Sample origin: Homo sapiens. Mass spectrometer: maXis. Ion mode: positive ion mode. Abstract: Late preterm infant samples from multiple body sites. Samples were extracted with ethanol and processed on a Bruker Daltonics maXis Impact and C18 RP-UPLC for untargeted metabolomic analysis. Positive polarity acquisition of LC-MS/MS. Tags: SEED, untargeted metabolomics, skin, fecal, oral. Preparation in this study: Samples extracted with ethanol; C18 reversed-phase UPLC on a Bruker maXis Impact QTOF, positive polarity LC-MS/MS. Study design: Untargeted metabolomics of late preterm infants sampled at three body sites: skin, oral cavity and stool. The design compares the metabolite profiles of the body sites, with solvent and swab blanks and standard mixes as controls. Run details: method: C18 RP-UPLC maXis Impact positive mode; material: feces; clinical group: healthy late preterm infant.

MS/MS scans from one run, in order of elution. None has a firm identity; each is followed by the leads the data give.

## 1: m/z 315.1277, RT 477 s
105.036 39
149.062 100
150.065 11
[M+H]+ of C18H18O5; probably Diethylene glycol dibenzoate, O=C(OCCOCCOC(=O)c1ccccc1)c1ccccc1 or a near isomer.
Chance of each structure for C18H18O5 [M+H]+: Diethylene glycol dibenzoate, O=C(OCCOCCOC(=O)c1ccccc1)c1ccccc1: 45% | something else: 55%
Annotated peaks: 149.062 C9H9O2+ | 105.036 C7H5O+

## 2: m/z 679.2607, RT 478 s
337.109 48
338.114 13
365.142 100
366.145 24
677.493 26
Tentative formulas, best first: C33H43O15+ (86% of fragment height).

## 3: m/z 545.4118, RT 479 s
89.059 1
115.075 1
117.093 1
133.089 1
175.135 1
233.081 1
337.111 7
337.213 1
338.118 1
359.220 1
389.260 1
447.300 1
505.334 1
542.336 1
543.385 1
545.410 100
Fragments with one fitting formula: 117.093 C6H13O2+, 89.059 C4H9O2+.

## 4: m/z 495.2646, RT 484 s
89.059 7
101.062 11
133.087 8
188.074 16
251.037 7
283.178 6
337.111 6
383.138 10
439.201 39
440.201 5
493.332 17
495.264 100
Tentative composition C30H40O4P+. This scan alone may not settle the call.

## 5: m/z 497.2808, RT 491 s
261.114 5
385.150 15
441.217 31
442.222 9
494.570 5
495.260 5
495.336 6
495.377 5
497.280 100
The ion is C28H43NaO4P+. This ion alone may not settle the call.

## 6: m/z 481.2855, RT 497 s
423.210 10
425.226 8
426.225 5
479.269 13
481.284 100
Tentative composition C32H37N2O2+. This scan alone may not settle the call.

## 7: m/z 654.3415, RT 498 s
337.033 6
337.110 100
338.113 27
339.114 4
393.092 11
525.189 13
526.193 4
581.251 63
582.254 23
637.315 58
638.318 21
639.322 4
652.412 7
Mass differences fit NH3 to 637.315. Tentative formulas, best first: C33H53NO10P+ (92% of fragment height); C35H48N3O9+ (92% of fragment height).

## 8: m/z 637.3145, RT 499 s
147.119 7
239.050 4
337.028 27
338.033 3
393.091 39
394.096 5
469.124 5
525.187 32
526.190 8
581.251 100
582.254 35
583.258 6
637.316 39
Mass differences fit C4H8 to 581.251. Tentative formulas, best first: C29H49O15+ (100% of fragment height).

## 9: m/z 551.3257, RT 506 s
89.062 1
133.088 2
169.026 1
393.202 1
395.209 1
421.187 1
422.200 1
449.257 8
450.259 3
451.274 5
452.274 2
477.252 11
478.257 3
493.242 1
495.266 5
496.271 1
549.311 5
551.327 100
C33H44FN2O4+; most likely C33H43FN2O4 as [M+H]+. No structure assigned. This scan alone may not settle the call.
Chance of each structure for C33H43FN2O4 [M+H]+: Cc1nc2c(cc(C3CCC(C)(C)CC3)n2C)c(-c2cc(F)c3c(c2C)CCCO3)c1C(OC(C)(C)C)C(=O)O: 27% | something else: 73%
Annotated peaks: 551.327 C33H44FN2O4+ precursor | 495.266 C29H36FN2O4+ (loss of C4H8) | 477.252 C29H34FN2O3+ (loss of C4H10O) | 452.274 C32H35FN+ (loss of CH9NO4) | 421.187 C26H26FO4+ | 393.202 C24H26FN2O2+ | 169.026 C6H5N2O4+

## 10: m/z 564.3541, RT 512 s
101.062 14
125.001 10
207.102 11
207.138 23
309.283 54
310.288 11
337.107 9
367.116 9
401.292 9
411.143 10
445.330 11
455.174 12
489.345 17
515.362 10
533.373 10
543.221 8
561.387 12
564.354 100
Tentative formulas, best first: C31H50NO8+ (60% of fragment height).

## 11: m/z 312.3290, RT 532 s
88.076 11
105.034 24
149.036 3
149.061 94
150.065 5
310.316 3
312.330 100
The ion is C20H42NO+. This scan alone may not settle the call.

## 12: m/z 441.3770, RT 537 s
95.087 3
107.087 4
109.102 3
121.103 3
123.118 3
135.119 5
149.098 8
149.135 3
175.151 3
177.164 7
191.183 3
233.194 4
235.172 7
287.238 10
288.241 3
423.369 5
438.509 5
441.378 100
The ion is C30H49O2+. This scan alone may not settle the call.
Chance of each structure for C30H48O2 [M+H]+: 11-oxo-alpha-amyrin, CC1CCC2(C)CCC3(C)C(=CC(=O)C4C5(C)CCC(O)C(C)(C)C5CCC43C)C2C1C: 12% | something else: 88%
Annotated peaks: 441.378 C30H49O2+ precursor | 423.369 C30H47O+ (loss of H2O) | 287.238 C20H31O+ | 235.172 C15H23O2+ | 233.194 C16H25O+ | 177.164 C13H21+ | 175.151 C13H19+ | 149.135 C11H17+ | 149.098 C10H13O+ | 135.119 C10H15+ | 123.118 C9H15+ | 121.103 C9H13+ | 109.102 C8H13+ | 107.087 C8H11+ | 95.087 C7H11+

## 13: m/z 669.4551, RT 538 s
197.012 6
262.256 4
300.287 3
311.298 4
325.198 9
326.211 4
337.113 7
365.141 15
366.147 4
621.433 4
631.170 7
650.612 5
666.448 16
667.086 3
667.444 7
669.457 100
Tentative composition C35H67NaO8P+. This ion alone may not settle the call.

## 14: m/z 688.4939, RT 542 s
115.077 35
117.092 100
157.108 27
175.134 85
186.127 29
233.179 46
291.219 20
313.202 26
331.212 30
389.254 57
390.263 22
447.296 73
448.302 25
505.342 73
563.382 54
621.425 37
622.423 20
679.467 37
Tentative composition C37H70NO10+. This ion alone may not settle the call.
Annotated peaks: 563.382 C29H55O10+ | 505.342 C26H49O9+ | 447.296 C23H43O8+ | 389.254 C20H37O7+ | 331.212 C17H31O6+ | 313.202 C17H29O5+ | 291.219 C15H31O5+ | 175.134 C9H19O3+ | 117.092 C6H13O2+ | 115.077 C6H11O2+

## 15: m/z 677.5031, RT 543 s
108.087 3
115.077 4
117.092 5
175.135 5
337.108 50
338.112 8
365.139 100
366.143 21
Tentative composition C37H70N2NaO7+.

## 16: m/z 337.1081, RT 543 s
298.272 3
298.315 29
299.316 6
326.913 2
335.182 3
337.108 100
Tentative composition C18H18NaO5+. This scan alone may not settle the call.

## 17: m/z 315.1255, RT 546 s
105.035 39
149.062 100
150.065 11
[M+H]+ of C18H18O5; probably Diethylene glycol dibenzoate, O=C(OCCOCCOC(=O)c1ccccc1)c1ccccc1 or a near isomer.
Chance of each structure for C18H18O5 [M+H]+: Diethylene glycol dibenzoate, O=C(OCCOCCOC(=O)c1ccccc1)c1ccccc1: 45% | something else: 55%
Annotated peaks: 149.062 C9H9O2+ | 105.035 C7H5O+

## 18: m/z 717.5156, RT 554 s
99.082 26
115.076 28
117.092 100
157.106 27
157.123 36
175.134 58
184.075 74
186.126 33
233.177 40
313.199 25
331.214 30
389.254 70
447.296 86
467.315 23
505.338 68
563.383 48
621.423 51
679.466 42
No annotation.

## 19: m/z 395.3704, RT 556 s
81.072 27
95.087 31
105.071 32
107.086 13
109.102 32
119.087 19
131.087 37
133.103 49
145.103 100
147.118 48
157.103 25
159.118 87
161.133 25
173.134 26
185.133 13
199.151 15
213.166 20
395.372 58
C29H47+; most likely C29H50O2 as [M+H-2H2O]+. No structure assigned. Class: Steroids and steroid derivatives.
Annotated peaks: 395.372 C29H47+ precursor | 213.166 C16H21+ | 199.151 C15H19+ | 185.133 C14H17+ | 173.134 C13H17+ | 161.133 C12H17+ | 159.118 C12H15+ | 157.103 C12H13+ | 147.118 C11H15+ | 145.103 C11H13+ | 133.103 C10H13+ | 131.087 C10H11+ | 119.087 C9H11+ | 109.102 C8H13+ | 107.086 C8H11+ | 105.071 C8H9+ | 95.087 C7H11+ | 81.072 C6H9+

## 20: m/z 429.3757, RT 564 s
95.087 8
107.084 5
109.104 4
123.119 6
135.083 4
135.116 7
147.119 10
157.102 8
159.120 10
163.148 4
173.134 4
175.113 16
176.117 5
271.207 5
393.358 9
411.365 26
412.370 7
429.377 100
[M+H]+ of C29H48O2; a weak lead is CCC(CCC(C)C1CCC2C3C(=O)C=C4CC(O)CCC4(C)C3CCC12C)C(C)C or something close to it. Class: Steroids and steroid derivatives.
Chance of each structure for C29H48O2 [M+H]+: CCC(CCC(C)C1CCC2C3C(=O)C=C4CC(O)CCC4(C)C3CCC12C)C(C)C: 35% | CCC(CCC(C)C1CCC2C3C(C=O)=C4CC(O)CCC4(C)C3CCC12C)C(C)C: 7% | Stigmastane-3,6-dione, CCC(CCC(C)C1CCC2C3CC(=O)C4CC(=O)CCC4(C)C3CCC12C)C(C)C: 5% | something else: 53%
Annotated peaks: 429.377 C29H49O2+ precursor | 411.365 C29H47O+ (loss of H2O) | 393.358 C29H45+ (loss of 2 H2O) | 271.207 C19H27O+ | 175.113 C12H15O+ | 173.134 C13H17+ | 163.148 C12H19+ | 157.102 C12H13+ | 147.119 C11H15+ | 135.116 C10H15+ | 123.119 C9H15+ | 107.084 C8H11+ | 95.087 C7H11+

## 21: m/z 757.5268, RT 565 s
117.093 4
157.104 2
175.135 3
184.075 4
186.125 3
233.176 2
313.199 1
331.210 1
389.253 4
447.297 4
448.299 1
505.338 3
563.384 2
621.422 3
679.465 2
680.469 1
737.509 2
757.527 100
Tentative composition C42H75N2NaO6P+. This ion alone may not settle the call.
Annotated peaks: 757.527 C42H75N2NaO6P+ precursor | 186.125 C11H17NNa+ | 117.093 C6H13O2+

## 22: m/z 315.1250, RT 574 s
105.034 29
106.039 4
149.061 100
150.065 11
[M+H]+ of C18H18O5; probably Diethylene glycol dibenzoate, O=C(OCCOCCOC(=O)c1ccccc1)c1ccccc1 or a near isomer.
Chance of each structure for C18H18O5 [M+H]+: Diethylene glycol dibenzoate, O=C(OCCOCCOC(=O)c1ccccc1)c1ccccc1: 45% | something else: 55%
Annotated peaks: 149.061 C9H9O2+ | 105.034 C7H5O+

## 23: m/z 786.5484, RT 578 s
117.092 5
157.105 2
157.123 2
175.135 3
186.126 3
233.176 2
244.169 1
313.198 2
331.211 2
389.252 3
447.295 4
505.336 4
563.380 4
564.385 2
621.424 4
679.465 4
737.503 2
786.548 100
Likely the lipid PC O-36:6 (C44H78NO7P, [M+Na]+). This ion alone may not settle the call.
Annotated peaks: 786.548 C44H78NNaO7P+ precursor | 233.176 C12H25O4+ | 186.126 C11H17NNa+ | 175.135 C9H19O3+ | 157.123 C9H17O2+ | 117.092 C6H13O2+

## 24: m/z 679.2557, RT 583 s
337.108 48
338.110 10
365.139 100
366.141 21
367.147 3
Tentative formulas, best first: C33H43O15+ (100% of fragment height); C40H39O10+ (100% of fragment height); C28H43N2O17+ (100% of fragment height).

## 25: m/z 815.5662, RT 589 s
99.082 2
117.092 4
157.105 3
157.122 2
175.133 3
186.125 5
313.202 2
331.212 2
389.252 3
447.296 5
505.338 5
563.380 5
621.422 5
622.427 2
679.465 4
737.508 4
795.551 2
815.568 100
Tentative composition C46H81NaO8P+. This ion alone may not settle the call.
Annotated peaks: 815.568 C46H81NaO8P+ precursor | 737.508 C40H75NaO8P+ (loss of C6H6) | 563.380 C31H57NaO5P+ | 505.338 C28H51NaO4P+ | 175.133 C9H19O3+ | 157.122 C9H17O2+ | 117.092 C6H13O2+ | 99.082 C6H11O+
